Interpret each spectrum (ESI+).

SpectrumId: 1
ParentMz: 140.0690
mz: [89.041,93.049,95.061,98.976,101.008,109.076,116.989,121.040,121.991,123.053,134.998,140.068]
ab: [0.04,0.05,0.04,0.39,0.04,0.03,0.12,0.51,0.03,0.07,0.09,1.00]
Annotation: Best ion formula, uncertain: C7H10NO2+. This scan alone may not settle the call. RT 23 s.

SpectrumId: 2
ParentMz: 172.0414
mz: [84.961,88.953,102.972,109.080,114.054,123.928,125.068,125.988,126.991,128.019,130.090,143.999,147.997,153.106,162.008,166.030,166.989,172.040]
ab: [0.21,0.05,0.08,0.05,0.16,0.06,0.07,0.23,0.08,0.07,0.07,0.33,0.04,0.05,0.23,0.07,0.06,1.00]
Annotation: Best ion formula, uncertain: C5H11NNaO2S+. This ion alone may not settle the call. RT 23 s.

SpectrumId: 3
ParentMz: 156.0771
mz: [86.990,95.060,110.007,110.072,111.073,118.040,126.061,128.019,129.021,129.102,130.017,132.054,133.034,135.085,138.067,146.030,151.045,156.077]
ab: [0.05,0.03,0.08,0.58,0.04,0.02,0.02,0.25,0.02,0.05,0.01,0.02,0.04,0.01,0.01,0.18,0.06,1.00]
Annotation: [M+H]+ of C6H9N3O2, probably histidine, NC(Cc1c[nH]cn1)C(=O)O. Likely class: Carboxylic acids and derivatives. (p = 0.72). RT 25 s.
Possible structures for C6H9N3O2 [M+H]+ (probability): 0.72 histidine, NC(Cc1c[nH]cn1)C(=O)O | 0.04 NC(Cc1cn2n1C2)C(=O)O | 0.03 2-amino-3-(2H-imidazol-2-yl)propanoic acid, NC(CC1N=CC=N1)C(=O)O | 0.21 none of these
Annotated peaks: m/z 95.060 C5H7N2+ (CH3NO2 lost) | m/z 110.072 C5H8N3+ histidine immonium | m/z 156.077 C6H10N3O2+ (precursor)

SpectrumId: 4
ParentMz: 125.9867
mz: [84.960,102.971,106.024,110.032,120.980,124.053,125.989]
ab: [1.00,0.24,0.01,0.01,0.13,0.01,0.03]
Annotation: Likely calcium adduct ion: CaC3H4NO2+. (p = 0.65). RT 27 s.

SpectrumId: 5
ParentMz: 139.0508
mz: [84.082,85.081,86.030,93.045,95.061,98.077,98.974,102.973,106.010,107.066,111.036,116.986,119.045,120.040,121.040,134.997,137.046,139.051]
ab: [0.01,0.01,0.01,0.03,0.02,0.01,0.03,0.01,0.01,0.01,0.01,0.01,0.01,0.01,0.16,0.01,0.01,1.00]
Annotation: C6H7N2O2+; most likely C6H6N2O2 as [M+H]+. No structure assigned. This scan alone may not settle the call. (p = 0.92). RT 27 s.
Possible structures for C6H6N2O2 [M+H]+ (probability): 0.33 Urocanic acid, O=C(O)C=Cc1cnc[nH]1 | 0.06 2-aminonicotinic acid, Nc1ncccc1C(=O)O | 0.04 1H-diazepine-5-carboxylic acid, O=C(O)C1=CC=NNC=C1 | 0.03 4-aminonicotinic acid, Nc1ccncc1C(=O)O | 0.54 none of these
Annotated peaks: m/z 93.045 C5H5N2+ (CH2O2 lost) | m/z 95.061 C5H7N2+ (CO2 lost) | m/z 121.040 C6H5N2O+ (H2O lost) | m/z 139.051 C6H7N2O2+ (precursor)

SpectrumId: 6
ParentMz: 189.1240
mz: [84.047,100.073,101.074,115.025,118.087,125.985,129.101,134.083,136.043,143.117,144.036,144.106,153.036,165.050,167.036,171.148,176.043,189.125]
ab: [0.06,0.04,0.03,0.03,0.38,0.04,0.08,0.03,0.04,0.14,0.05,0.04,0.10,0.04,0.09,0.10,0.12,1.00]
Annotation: C8H17N2O3+; most likely C8H16N2O3 as [M+H]+. No structure assigned. RT 33 s.

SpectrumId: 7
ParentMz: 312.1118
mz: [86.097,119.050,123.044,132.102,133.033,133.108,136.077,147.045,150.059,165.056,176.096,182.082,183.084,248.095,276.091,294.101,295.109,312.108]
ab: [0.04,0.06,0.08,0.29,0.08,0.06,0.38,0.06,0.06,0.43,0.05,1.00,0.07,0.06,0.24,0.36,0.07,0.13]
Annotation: C11H22NO7S+; most likely C11H21NO7S as [M+H]+. No structure assigned. (p = 0.75). RT 33 s.
Annotated peaks: m/z 86.097 C5H12N+ | m/z 119.050 C8H7O+ | m/z 123.044 C7H7O2+ | m/z 132.102 C6H14NO2+ | m/z 133.033 C5H9O2S+ | m/z 136.077 C8H10NO+ | m/z 147.045 C9H7O2+ | m/z 150.059 C5H12NO2S+ | m/z 165.056 C9H9O3+ | m/z 182.082 C9H12NO3+ | m/z 248.095 C10H18NO4S+ (CH2O2 + H2O lost) | m/z 276.091 C11H18NO5S+ (2 H2O lost) | m/z 294.101 C11H20NO6S+ (H2O lost)

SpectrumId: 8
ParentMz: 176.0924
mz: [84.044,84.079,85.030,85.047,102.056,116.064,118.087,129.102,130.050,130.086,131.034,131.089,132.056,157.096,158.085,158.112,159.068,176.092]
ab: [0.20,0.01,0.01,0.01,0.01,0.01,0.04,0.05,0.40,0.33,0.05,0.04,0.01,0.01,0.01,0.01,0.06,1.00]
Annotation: [M+H]+ of C7H13NO4, probably Poly(gamma-ethyl L-glutamate), CCOC(=O)CCC(N)C(=O)O. (p = 0.75). RT 33 s.
Possible structures for C7H13NO4 [M+H]+ (probability): 0.75 Poly(gamma-ethyl L-glutamate), CCOC(=O)CCC(N)C(=O)O | 0.25 none of these
Annotated peaks: m/z 84.044 C4H6NO+ (C3H8O3 lost) | m/z 118.087 C5H12NO2+ (C2H2O2 lost) | m/z 130.050 C5H8NO3+ (C2H6O lost) | m/z 130.086 C6H12NO2+ (CH2O2 lost) | m/z 131.034 C5H7O4+ (C2H7N lost) | m/z 176.092 C7H14NO4+ (precursor)

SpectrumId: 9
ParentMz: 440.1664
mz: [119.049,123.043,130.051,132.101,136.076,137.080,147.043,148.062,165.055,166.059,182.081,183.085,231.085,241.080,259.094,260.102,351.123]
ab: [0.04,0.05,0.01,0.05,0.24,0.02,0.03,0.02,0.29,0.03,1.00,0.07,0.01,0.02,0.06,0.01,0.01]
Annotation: Tentatively Glu-Glu-Tyr, NC(CCC(=O)O)C(=O)NC(CCC(=O)O)C(=O)NC(Cc1ccc(O)cc1)C(=O)O or a related isomer (C19H25N3O9, [M+H]+). (p = 0.52). RT 36 s.
Possible structures for C19H25N3O9 [M+H]+ (probability): 0.41 Glu-Glu-Tyr, NC(CCC(=O)O)C(=O)NC(CCC(=O)O)C(=O)NC(Cc1ccc(O)cc1)C(=O)O | 0.03 Glu-Tyr-Glu, NC(CCC(=O)O)C(=O)NC(Cc1ccc(O)cc1)C(=O)NC(CCC(=O)O)C(=O)O | 0.56 none of these
Annotated peaks: m/z 119.049 C8H7O+ | m/z 123.043 C7H7O2+ | m/z 132.101 C6H14NO2+ | m/z 136.076 C8H10NO+ | m/z 165.055 C9H9O3+ | m/z 182.081 C9H12NO3+

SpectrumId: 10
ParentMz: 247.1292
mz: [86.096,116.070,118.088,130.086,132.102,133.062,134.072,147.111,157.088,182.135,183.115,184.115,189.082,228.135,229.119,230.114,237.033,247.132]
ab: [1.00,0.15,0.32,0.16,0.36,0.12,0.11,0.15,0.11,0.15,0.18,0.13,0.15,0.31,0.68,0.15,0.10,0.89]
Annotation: Best ion formula, uncertain: C10H19N2O5+. Likely class: Carboxylic acids and derivatives. (p = 0.51). RT 36 s.
Possible structures for C10H18N2O5 [M+H]+ (probability): 0.06 beta-Aspartylleucine, CC(C)CC(NC(=O)CC(N)C(=O)O)C(=O)O | 0.04 Ile-Asp, CCC(C)C(N)C(=O)NC(CC(=O)O)C(=O)O | 0.90 none of these
Annotated peaks: m/z 86.096 C5H12N+ | m/z 116.070 C5H10NO2+ | m/z 118.088 C5H12NO2+ | m/z 130.086 C6H12NO2+ | m/z 132.102 C6H14NO2+ | m/z 133.062 C4H9N2O3+ | m/z 157.088 C8H13O3+ (C2H6N2O2 lost) | m/z 183.115 C9H15N2O2+ (CH2O2 + H2O lost) | m/z 229.119 C10H17N2O4+ (H2O lost) | m/z 247.132 C10H19N2O5+ (precursor)

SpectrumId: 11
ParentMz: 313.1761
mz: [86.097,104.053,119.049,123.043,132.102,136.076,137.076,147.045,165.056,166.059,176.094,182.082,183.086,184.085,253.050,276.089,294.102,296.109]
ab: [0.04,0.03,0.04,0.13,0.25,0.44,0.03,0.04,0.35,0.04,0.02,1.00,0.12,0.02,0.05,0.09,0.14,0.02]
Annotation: Best ion formula, uncertain: C20H25O3+. The call may need more than this one scan. Some main peaks are unassigned, so the spectrum may be mixed. RT 37 s.

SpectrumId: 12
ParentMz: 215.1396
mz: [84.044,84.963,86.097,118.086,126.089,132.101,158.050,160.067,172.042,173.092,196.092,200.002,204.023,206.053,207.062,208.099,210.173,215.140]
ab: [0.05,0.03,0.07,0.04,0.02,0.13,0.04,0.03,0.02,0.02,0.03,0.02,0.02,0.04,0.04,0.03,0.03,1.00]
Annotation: Best ion formula, uncertain: C10H19N2O3+. RT 38 s.

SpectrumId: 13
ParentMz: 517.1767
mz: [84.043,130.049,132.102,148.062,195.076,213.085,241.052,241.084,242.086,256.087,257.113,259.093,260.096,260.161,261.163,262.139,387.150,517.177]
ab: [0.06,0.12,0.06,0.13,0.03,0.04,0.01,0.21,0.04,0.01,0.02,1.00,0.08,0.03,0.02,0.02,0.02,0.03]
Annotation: Best ion formula, uncertain: C20H29N4O12+. (p = 0.84). RT 42 s.
Annotated peaks: m/z 84.043 C4H6NO+ | m/z 130.049 C5H8NO3+ | m/z 132.102 C6H14NO2+ | m/z 148.062 C5H10NO4+ | m/z 241.084 C10H13N2O5+ | m/z 259.093 C10H15N2O6+ | m/z 517.177 C20H29N4O12+ (precursor)

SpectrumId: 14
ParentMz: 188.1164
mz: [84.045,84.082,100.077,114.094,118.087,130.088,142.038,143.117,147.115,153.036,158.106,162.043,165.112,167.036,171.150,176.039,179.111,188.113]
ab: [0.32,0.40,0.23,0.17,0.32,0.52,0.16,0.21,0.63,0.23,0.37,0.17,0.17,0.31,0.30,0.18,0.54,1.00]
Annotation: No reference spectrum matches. No confident formula. Losses from the precursor: CH2O to 158.106. Low-mass fragments fit 130.088 C6H12NO2+, 118.087 C5H12NO2+, 84.082 C5H10N+. Often a marker: 84.082 (lysine or pipecolate immonium); isomers are possible. RT 46 s.

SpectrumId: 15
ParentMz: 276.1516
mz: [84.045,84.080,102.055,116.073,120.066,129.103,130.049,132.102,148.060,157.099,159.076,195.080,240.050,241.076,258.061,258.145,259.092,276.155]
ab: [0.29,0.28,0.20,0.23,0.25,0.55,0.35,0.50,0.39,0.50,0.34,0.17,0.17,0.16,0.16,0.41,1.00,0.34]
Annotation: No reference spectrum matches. No confident formula. Low-mass fragments fit 120.066 C4H10NO3+, 84.080 C5H10N+. Often a marker: 84.080 (lysine or pipecolate immonium); isomers are possible. RT 47 s.

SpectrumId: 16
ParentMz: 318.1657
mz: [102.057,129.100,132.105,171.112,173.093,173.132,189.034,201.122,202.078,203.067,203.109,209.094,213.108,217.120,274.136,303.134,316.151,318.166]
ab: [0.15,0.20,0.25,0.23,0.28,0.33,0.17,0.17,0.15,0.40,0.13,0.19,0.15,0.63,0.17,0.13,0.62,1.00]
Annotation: Best ion formula, uncertain: C13H24N3O6+. This scan alone may not settle the call. (p = 0.73). RT 47 s.
Annotated peaks: m/z 102.057 C4H8NO2+ | m/z 171.112 C8H15N2O2+ | m/z 173.093 C7H13N2O3+ | m/z 201.122 C9H17N2O3+ | m/z 203.067 C7H11N2O5+ | m/z 209.094 C10H13N2O3+ | m/z 213.108 C6H17N2O6+ | m/z 217.120 C9H17N2O4+ | m/z 318.166 C13H24N3O6+ (precursor)

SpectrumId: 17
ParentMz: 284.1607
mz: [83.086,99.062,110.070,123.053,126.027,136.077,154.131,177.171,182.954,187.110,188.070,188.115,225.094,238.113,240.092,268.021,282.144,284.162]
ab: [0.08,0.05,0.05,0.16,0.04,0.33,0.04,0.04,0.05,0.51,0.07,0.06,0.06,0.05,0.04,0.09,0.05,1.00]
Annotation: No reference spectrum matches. Candidate ion formulas, none certain: C13H22N3O4+ 0.16. Low-mass fragments fit 83.086 C6H11+. RT 49 s.

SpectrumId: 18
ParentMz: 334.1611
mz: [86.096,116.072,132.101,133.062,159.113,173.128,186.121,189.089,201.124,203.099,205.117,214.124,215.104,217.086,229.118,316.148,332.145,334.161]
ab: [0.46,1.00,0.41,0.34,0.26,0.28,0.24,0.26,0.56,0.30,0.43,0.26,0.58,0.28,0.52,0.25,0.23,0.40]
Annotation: Best ion formula, uncertain: C13H24N3O7+. (p = 0.55). RT 51 s.
Annotated peaks: m/z 86.096 C5H12N+ | m/z 116.072 C5H10NO2+ | m/z 132.101 C6H14NO2+ | m/z 133.062 C4H9N2O3+ | m/z 159.113 C7H15N2O2+ | m/z 173.128 C8H17N2O2+ | m/z 189.089 C7H13N2O4+ | m/z 201.124 C9H17N2O3+ | m/z 205.117 C8H17N2O4+ | m/z 215.104 C9H15N2O4+ | m/z 229.118 C10H17N2O4+ | m/z 316.148 C13H22N3O6+ (H2O lost) | m/z 334.161 C13H24N3O7+ (precursor)

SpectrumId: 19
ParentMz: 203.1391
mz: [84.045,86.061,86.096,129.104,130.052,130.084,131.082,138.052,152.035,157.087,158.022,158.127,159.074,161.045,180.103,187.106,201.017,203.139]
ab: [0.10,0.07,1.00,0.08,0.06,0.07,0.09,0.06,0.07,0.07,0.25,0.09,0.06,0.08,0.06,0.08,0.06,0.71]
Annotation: C9H19N2O3+; most likely C9H18N2O3 as [M+H]+. No structure assigned. (p = 0.82). RT 53 s.
Possible structures for C9H18N2O3 [M+H]+ (probability): 0.13 Leu-ala, CC(C)CC(N)C(=O)NC(C)C(=O)O | 0.06 Ala-Ile, CCC(C)C(NC(=O)C(C)N)C(=O)O | 0.81 none of these
Annotated peaks: m/z 84.045 C4H6NO+ | m/z 86.061 C4H8NO+ | m/z 86.096 C5H12N+ | m/z 129.104 C6H13N2O+ (C3H6O2 lost) | m/z 131.082 C5H11N2O2+ (C4H8O lost) | m/z 157.087 C8H13O3+ (CH6N2 lost) | m/z 203.139 C9H19N2O3+ (precursor)

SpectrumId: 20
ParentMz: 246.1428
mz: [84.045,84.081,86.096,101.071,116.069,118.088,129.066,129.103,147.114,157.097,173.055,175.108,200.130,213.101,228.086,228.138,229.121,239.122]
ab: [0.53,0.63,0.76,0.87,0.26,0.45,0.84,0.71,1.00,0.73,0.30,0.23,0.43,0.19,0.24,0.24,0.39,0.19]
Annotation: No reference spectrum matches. No confident formula. Low-mass fragments fit 118.088 C5H12NO2+, 116.069 C5H10NO2+, 101.071 C4H9N2O+, 86.096 C5H12N+, 84.081 C5H10N+. Often a marker: 86.096 (leucine or isoleucine immonium), 84.081 (lysine or pipecolate immonium); isomers are possible. RT 55 s.

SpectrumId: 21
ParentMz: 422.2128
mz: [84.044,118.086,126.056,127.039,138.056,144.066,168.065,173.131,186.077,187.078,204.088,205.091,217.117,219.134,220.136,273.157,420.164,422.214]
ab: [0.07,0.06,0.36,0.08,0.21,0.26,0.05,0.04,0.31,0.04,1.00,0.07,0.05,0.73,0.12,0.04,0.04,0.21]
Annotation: C17H32N3O9+; most likely C17H31N3O9 as [M+H]+. No structure assigned. (p = 0.88). RT 57 s.
Possible structures for C17H31N3O9 [M+H]+ (probability): 0.17 CC(=O)NC1C(OC(C)C(N)C(=O)NC(C(=O)O)C(C)C)OC(CO)C(O)C1O (in silico) | 0.83 none of these
Annotated peaks: m/z 84.044 C4H6NO+ | m/z 118.086 C5H12NO2+ | m/z 126.056 C6H8NO2+ | m/z 127.039 C6H7O3+ | m/z 138.056 C7H8NO2+ | m/z 144.066 C6H10NO3+ | m/z 168.065 C8H10NO3+ | m/z 186.077 C8H12NO4+ | m/z 204.088 C8H14NO5+ | m/z 217.117 C9H17N2O4+ | m/z 219.134 C9H19N2O4+ | m/z 422.214 C17H32N3O9+ (precursor)

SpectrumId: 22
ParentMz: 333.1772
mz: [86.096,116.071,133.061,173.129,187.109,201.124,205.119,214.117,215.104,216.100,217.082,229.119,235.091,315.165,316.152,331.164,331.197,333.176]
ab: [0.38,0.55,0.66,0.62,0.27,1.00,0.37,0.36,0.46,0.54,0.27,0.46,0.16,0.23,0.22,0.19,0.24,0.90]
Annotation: Best ion formula, uncertain: C13H25N4O6+. (p = 0.64). RT 57 s.
Possible structures for C13H24N4O6 [M+H]+ (probability): 0.14 Ser-Leu-Asn, CC(C)CC(NC(=O)C(N)CO)C(=O)NC(CC(N)=O)C(=O)O | 0.11 Thr-Val-Asn, CC(C)C(NC(=O)C(N)C(C)O)C(=O)NC(CC(N)=O)C(=O)O | 0.06 Val-Thr-Asn, CC(C)C(N)C(=O)NC(C(=O)NC(CC(N)=O)C(=O)O)C(C)O | 0.05 Ser-Ile-Asn, CCC(C)C(NC(=O)C(N)CO)C(=O)NC(CC(N)=O)C(=O)O | 0.64 none of these
Annotated peaks: m/z 86.096 C5H12N+ | m/z 116.071 C5H10NO2+ | m/z 133.061 C4H9N2O3+ | m/z 173.129 C8H17N2O2+ | m/z 187.109 C8H15N2O3+ | m/z 201.124 C9H17N2O3+ | m/z 205.119 C8H17N2O4+ | m/z 214.117 C9H16N3O3+ | m/z 215.104 C9H15N2O4+ | m/z 217.082 C8H13N2O5+ | m/z 229.119 C10H17N2O4+ | m/z 235.091 C8H15N2O6+ (C5H10N2 lost) | m/z 315.165 C13H23N4O5+ (H2O lost) | m/z 316.152 C13H22N3O6+ (NH3 lost) | m/z 333.176 C13H25N4O6+ (precursor)

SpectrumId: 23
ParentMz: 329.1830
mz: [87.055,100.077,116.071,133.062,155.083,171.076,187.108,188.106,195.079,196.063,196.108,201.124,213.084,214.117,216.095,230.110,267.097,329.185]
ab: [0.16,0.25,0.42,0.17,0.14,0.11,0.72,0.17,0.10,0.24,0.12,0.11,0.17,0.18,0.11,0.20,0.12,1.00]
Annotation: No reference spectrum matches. No confident formula. Low-mass fragments fit 116.071 C5H10NO2+, 100.077 C5H10NO+, 87.055 C3H7N2O+. RT 57 s.

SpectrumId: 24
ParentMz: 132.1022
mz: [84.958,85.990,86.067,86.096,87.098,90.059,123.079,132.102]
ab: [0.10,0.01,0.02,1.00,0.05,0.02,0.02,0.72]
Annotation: Tentatively Leucine, CC(C)CC(N)C(=O)O or a related isomer (C6H13NO2, [M+H]+). Likely class: Carboxylic acids and derivatives. (p = 0.60). RT 62 s.
Possible structures for C6H13NO2 [M+H]+ (probability): 0.60 Leucine, CC(C)CC(N)C(=O)O | 0.07 Isoleucine, CCC(C)C(N)C(=O)O | 0.33 none of these
Annotated peaks: m/z 86.096 C5H12N+ (CH2O2 lost) | m/z 132.102 C6H14NO2+ (precursor)

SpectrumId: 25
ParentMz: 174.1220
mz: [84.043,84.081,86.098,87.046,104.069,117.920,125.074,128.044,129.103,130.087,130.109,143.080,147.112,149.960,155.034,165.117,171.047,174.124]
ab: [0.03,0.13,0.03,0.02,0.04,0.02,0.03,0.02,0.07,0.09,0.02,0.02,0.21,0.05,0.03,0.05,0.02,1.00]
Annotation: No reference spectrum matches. Candidate ion formulas, none certain: C7H16N3O2+ 0.15. Losses from the precursor: HCN to 147.112, CH5N to 143.080. Low-mass fragments fit 147.112 C6H15N2O2+, 104.069 C4H10NO2+, 84.081 C5H10N+. Often a marker: 84.081 (lysine or pipecolate immonium); isomers are possible. RT 63 s.

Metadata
Sample origin: Mus musculus
Mass spectrometer: maXis
Preparation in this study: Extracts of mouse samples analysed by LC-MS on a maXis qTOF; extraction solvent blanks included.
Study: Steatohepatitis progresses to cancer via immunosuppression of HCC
